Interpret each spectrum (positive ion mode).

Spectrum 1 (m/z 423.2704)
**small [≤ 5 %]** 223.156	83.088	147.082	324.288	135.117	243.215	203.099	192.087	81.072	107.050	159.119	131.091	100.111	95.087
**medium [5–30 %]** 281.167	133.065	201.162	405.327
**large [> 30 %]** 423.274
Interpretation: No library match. No formula scored well. By mass alone: 135.117 C10H15+, 100.111 C6H14N+, 95.087 C7H11+. Eluted at 7.7 min.

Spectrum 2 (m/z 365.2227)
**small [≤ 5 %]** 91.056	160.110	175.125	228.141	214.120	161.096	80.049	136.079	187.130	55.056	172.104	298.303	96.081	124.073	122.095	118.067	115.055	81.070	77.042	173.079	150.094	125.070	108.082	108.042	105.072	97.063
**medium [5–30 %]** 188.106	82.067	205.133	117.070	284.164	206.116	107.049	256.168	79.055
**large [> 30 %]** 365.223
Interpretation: Tentative composition C23H29N2O2+. Estimated probability 0.58. Eluted at 7.4 min.
Assigned peaks: 55.056 = C4H7+; 79.055 = C6H7+; 80.049 = C5H6N+; 81.070 = C6H9+; 82.067 = C5H8N+; 91.056 = C7H7+; 96.081 = C6H10N+; 107.049 = C7H7O+; 115.055 = C9H7+; 117.070 = C9H9+; 118.067 = C8H8N+; 122.095 = C8H12N+; 125.070 = C6H9N2O+; 161.096 = C11H13O+; 188.106 = C12H14NO+; 205.133 = C12H17N2O+; 206.116 = C12H16NO2+; 228.141 = C15H18NO+; 256.168 = C17H22NO+; 284.164 = C18H22NO2+; 365.223 = C23H29N2O2+ precursor
Ranked candidates for C23H28N2O2 [M+H]+: COc1cccc(C2=NN(C(=O)CCCCc3ccccc3)C(C)(C)C2)c1, p=0.05; COc1ccccc1C1=NN(C(=O)CCCCc2ccccc2)C(C)(C)C1, p=0.04; Cc1ccc(C)c(C(C)NC(=O)C(c2ccccc2)N2CCCCC2=O)c1, p=0.03; not listed, p=0.88

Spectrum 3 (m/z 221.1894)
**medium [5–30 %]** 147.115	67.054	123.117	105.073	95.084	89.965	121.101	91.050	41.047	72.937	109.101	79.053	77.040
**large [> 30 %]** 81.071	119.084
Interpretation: C15H25O+; most likely C15H24O as [M+H]+. No structure assigned. Class: Prenol lipids. Estimated probability 0.85. Eluted at 7.9 min.
Assigned peaks: 67.054 = C5H7+; 77.040 = C6H5+; 79.053 = C6H7+; 81.071 = C6H9+; 95.084 = C7H11+; 109.101 = C8H13+; 121.101 = C9H13+; 123.117 = C9H15+
Ranked candidates for C15H24O [M+H]+: b-Caryophyllene oxide, C=C1CCC2OC2(C)CCC2C1CC2(C)C, p=0.39; not listed, p=0.61

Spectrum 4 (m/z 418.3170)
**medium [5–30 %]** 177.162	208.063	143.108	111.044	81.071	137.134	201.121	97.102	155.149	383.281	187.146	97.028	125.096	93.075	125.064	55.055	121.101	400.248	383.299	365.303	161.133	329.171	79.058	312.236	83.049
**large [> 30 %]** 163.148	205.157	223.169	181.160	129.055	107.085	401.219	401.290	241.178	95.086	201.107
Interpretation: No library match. No formula scored well. Precursor loses NH3 to 401.290, H2O + NH3 to 383.281. By mass alone: 161.133 C12H17+, 143.108 C8H15O2+, 137.134 C10H17+, 97.102 C7H13+, 95.086 C7H11+, 81.071 C6H9+, 55.055 C4H7+. Eluted at 7.7 min.

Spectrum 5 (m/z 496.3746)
**small [≤ 5 %]** 153.126	81.068
**medium [5–30 %]** 383.307	256.219	135.114	125.001	95.086	468.405	67.057	133.064	299.225
**large [> 30 %]** 284.225	468.382	86.096	184.075	238.216	397.304	355.304	253.227	468.365	299.255	231.171	154.160
Interpretation: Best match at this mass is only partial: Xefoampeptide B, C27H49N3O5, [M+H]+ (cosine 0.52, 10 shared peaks). Formula candidates: C27H50N3O5+, score 0.17. Precursor loses CO to 468.382. By mass alone: 154.160 C10H20N+, 95.086 C7H11+, 86.096 C5H12N+. Eluted at 7.9 min.

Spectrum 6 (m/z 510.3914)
**medium [5–30 %]** 238.217	153.131	107.052	133.064	313.252	163.075	475.329	200.170	251.119	231.090	313.283	171.084	266.211	212.162	457.331	255.244	98.095	213.171	193.087	267.104	199.180	239.238	295.246	193.122	343.146	338.272
**large [> 30 %]** 482.391	245.187	267.245	154.159	86.099	184.073	397.311	369.315	256.225	284.224
Interpretation: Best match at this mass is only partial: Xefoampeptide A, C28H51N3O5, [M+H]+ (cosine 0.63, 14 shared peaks). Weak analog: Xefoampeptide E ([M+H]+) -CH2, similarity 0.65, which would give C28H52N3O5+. Formula candidates: C28H52N3O5+, score 0.11. By mass alone: 154.159 C10H20N+. Eluted at 8.2 min.

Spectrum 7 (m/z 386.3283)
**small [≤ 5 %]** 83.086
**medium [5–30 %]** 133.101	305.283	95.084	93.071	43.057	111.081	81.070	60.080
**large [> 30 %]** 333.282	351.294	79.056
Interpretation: Tentative composition C22H44NO4+. Estimated probability 0.79. Eluted at 8.2 min.
Assigned peaks: 60.080 = C3H10N+; 81.070 = C6H9+; 83.086 = C6H11+; 93.071 = C7H9+; 111.081 = C7H11O+; 133.101 = C10H13+; 305.283 = C21H37O+; 333.282 = C22H37O2+

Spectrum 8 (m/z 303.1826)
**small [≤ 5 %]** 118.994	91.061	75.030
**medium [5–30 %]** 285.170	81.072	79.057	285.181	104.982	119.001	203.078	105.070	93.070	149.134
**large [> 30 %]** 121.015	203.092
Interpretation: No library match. Formula candidates: C16H23N4O2+, score 0.33. Precursor loses H2O to 285.170. By mass alone: 149.134 C11H17+, 81.072 C6H9+. Eluted at 7.8 min.

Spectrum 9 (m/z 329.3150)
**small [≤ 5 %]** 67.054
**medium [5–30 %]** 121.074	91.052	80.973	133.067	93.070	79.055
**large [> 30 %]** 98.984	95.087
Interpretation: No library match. No formula scored well. By mass alone: 95.087 C7H11+, 79.055 C6H7+. Eluted at 7.6 min.

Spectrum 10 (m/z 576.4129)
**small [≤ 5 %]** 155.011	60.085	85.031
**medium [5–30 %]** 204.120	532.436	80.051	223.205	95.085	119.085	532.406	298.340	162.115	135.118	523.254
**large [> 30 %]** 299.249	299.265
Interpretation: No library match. No formula scored well. By mass alone: 135.118 C10H15+, 80.051 C5H6N+. Eluted at 7.9 min.

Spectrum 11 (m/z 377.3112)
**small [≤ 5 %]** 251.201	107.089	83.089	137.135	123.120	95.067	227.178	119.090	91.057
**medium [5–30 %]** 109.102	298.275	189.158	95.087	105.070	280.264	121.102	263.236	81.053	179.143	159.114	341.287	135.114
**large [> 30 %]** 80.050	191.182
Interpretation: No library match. No formula scored well. By mass alone: 121.102 C9H13+, 109.102 C8H13+, 105.070 C8H9+, 80.050 C5H6N+. Eluted at 7.5 min.

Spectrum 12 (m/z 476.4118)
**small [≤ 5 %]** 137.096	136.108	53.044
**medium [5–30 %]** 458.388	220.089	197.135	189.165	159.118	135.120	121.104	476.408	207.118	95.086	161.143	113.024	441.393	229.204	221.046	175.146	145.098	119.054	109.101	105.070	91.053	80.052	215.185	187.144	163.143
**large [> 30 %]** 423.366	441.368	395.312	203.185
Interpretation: Tentative composition C30H54NO3+. Eluted at 7.5 min.

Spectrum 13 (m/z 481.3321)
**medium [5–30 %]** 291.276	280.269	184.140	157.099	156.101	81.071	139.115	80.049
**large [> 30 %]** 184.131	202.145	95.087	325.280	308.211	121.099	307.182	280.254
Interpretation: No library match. No formula scored well. By mass alone: 95.087 C7H11+, 81.071 C6H9+. Eluted at 7.9 min.

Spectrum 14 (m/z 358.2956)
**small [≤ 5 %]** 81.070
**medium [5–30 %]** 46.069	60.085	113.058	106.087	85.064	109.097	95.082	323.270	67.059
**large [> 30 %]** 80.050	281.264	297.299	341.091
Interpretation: Tentative composition C20H40NO4+. Some main peaks are unassigned, so the spectrum may be mixed. Eluted at 7.4 min.

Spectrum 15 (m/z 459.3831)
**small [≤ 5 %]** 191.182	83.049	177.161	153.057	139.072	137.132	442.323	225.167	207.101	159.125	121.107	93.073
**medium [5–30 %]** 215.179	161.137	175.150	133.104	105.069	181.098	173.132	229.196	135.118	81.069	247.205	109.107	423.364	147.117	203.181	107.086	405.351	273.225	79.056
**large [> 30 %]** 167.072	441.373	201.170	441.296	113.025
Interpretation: Tentative composition C30H51O3+. Estimated probability 0.90. Eluted at 7.5 min.
Assigned peaks: 81.069 = C6H9+; 83.049 = C5H7O+; 105.069 = C8H9+; 107.086 = C8H11+; 113.025 = C5H5O3+; 135.118 = C10H15+; 147.117 = C11H15+; 167.072 = C9H11O3+; 173.132 = C13H17+; 175.150 = C13H19+; 203.181 = C15H23+; 215.179 = C16H23+; 229.196 = C17H25+; 247.205 = C17H27O+; 405.351 = C30H45+; 423.364 = C30H47O+; 441.373 = C30H49O2+

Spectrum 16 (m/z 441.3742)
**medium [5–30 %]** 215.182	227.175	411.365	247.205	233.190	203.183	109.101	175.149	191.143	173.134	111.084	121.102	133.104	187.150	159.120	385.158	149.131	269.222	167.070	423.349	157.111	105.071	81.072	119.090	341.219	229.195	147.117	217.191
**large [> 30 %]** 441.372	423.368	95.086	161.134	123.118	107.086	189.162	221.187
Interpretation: Composition C30H49O2+; not identified further. Estimated probability 0.99. Eluted at 7.5 min.
Assigned peaks: 95.086 = C7H11+; 105.071 = C8H9+; 107.086 = C8H11+; 109.101 = C8H13+; 121.102 = C9H13+; 123.118 = C9H15+; 147.117 = C11H15+; 161.134 = C12H17+; 173.134 = C13H17+; 175.149 = C13H19+; 187.150 = C14H19+; 191.143 = C13H19O+; 215.182 = C16H23+; 229.195 = C17H25+; 233.190 = C16H25O+; 247.205 = C17H27O+; 411.365 = C29H47O+; 441.372 = C30H49O2+ precursor

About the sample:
Source given for the study: unidentified soil organisms
MS platform: TripleTOF 5600
Run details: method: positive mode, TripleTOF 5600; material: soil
Project: Nitrogen deposition soil samples
Keywords: untargeted soil metabolomics
